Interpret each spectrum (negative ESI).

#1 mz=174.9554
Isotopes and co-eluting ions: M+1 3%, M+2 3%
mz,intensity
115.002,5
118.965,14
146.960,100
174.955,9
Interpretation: Reads as inorganic or metal-containing ion. It comes off at 12.1 min. CE 30.

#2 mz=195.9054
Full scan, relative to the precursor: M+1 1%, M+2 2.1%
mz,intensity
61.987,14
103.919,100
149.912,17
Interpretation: Reads as inorganic or metal-containing ion. It comes off at 12.1 min. CE 30.

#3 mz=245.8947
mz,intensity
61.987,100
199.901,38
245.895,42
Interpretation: Reads as inorganic or metal-containing ion. This scan alone may not settle the call. It comes off at 12.1 min. CE 30.

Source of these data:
Organism: Arabidopsis thaliana
Mass spectrometer: Thermo Q Exactive HF hybrid Orbitrap
Material: plant tissue
Method: HILIC amide, negative mode
Study: Arabidopsis Nit1 knockout metabolomics
